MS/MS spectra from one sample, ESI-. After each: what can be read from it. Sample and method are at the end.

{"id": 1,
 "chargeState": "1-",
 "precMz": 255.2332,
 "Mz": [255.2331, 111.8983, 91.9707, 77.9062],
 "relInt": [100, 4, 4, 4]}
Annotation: Composition C16H31O2-; not identified further. Observed at 8.7 min. Collision energy 77.

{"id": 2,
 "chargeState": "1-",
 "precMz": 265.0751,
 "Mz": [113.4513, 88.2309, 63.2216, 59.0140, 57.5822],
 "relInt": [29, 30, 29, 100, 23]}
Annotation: Composition C10H17O6S-; not identified further. A better scan would help confirm this. Some main peaks are unassigned, so the spectrum may be mixed. Observed at 8.7 min. Collision energy 77.

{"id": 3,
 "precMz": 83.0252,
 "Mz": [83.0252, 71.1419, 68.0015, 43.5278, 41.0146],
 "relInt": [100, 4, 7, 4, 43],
 "ann": ["precursor", "", "C2N2O-•", "", ""]}
Annotation: Ion C3H3N2O-, likely [M-H]- of C3H4N2O; structure open. Observed at 8.7 min. Collision energy 77.
Chance of each structure for C3H4N2O [M-H]-: N-cyanoacetamide, CC(=O)NC#N (0.43); none of these (0.57)

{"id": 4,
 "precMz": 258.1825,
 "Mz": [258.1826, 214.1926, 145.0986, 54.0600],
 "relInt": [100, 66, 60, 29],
 "ann": ["precursor", "C11H24N3O- loss of CO2", "C6H13N2O2- loss of C6H11NO", ""]}
Annotation: Ion C12H24N3O3-, likely [M-H]- of C12H25N3O3; structure open. Observed at 8.7 min. Collision energy 77.
Chance of each structure for C12H25N3O3 [M-H]-: 2-amino-6-(6-aminohexanoylamino)hexanoic acid, NCCCCCC(=O)NCCCCC(N)C(=O)O (0.15); CN(C)CCCC(=O)NC(CCCCN)C(=O)O (in silico) (0.07); isoleucyl-lysine, CCC(C)C(N)C(=O)NC(CCCCN)C(=O)O (0.06); leucyllysine, CC(C)CC(N)C(=O)NC(CCCCN)C(=O)O (0.06); CC(=O)NC(CCCCNCCCCN)C(=O)O (in silico) (0.03); none of these (0.63)

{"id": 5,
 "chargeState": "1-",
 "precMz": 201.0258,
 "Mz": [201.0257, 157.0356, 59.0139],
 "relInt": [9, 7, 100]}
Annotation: Tentative formulas, best first: C5H13O4S2- 0.13. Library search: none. Observed at 8.7 min. Collision energy 77.

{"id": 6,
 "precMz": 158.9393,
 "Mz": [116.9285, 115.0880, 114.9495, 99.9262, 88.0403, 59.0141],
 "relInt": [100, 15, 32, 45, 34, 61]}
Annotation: Reads as inorganic or metal-containing ion. A better scan would help confirm this. The spectrum may be mixed. Observed at 8.7 min. Collision energy 77.

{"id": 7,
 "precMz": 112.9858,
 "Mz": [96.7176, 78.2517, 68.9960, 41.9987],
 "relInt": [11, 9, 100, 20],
 "ann": ["", "", "CF3- loss of CO2", ""]}
Annotation: Tentatively Trifluoroacetic acid, O=C(O)C(F)(F)F (C2HF3O2, [M-H]-). Likely class: Carboxylic acids and derivatives. Observed at 8.7 min. Collision energy 77.
Chance of each structure for C2HF3O2 [M-H]-: Trifluoroacetic acid, O=C(O)C(F)(F)F (0.52); none of these (0.48)

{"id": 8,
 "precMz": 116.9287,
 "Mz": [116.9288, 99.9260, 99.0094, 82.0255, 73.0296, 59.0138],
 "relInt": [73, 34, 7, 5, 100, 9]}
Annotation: No formula scored well. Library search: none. The spectrum may be mixed. Observed at 8.7 min. Collision energy 77.

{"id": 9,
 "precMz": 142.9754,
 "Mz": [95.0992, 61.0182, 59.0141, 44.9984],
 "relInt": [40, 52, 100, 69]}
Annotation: Reads as salt cluster ion (C3H4O4K-). A better scan would help confirm this. Observed at 8.7 min. Collision energy 77.

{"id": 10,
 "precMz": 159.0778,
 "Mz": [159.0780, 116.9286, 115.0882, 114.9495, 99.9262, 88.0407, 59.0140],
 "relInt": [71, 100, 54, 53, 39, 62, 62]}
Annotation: Composition C6H11N2O3-; not identified further. The spectrum may be mixed. Observed at 8.7 min. Collision energy 77.

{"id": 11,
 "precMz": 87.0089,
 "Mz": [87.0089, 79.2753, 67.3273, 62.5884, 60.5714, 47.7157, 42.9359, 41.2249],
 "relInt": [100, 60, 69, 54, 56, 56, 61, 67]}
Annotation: Composition C3H3O3-; not identified further. A better scan would help confirm this. Some main peaks are unassigned, so the spectrum may be mixed. Observed at 8.7 min. Collision energy 77.

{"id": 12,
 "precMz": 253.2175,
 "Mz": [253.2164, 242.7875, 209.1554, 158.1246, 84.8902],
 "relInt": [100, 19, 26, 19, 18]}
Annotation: Ion C16H29O2-, likely [M-H]- of C16H30O2; structure open. Observed at 8.7 min. Collision energy 77.

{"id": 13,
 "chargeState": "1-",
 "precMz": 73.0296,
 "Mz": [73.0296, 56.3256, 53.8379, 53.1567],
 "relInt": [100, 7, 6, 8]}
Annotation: Best ion formula, uncertain: C3H5O2-. A better scan would help confirm this. Observed at 8.7 min. Collision energy 77.

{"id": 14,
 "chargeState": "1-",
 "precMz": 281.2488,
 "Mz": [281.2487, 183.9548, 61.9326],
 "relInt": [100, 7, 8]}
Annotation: Best ion formula, uncertain: C18H33O2-. A better scan would help confirm this. Observed at 8.7 min. Collision energy 77.

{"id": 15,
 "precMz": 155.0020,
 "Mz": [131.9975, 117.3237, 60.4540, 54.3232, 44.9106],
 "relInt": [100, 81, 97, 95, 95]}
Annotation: Best ion formula, uncertain: C3H7O5S-. A better scan would help confirm this. Some main peaks are unassigned, so the spectrum may be mixed. Observed at 8.7 min. Collision energy 77.

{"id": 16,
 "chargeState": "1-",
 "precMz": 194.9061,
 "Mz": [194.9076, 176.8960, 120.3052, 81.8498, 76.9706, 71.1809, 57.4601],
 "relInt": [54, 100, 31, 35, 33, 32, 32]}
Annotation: Reads as inorganic or metal-containing ion. A better scan would help confirm this. Observed at 8.7 min. Collision energy 77.

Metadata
Organism: Escherichia coli
MS platform: Thermo Orbitrap Exploris 240
Sample: time: 4 h; material: bacterial cell pellet; dose: 4x MIC; strain: clinical isolate
Project: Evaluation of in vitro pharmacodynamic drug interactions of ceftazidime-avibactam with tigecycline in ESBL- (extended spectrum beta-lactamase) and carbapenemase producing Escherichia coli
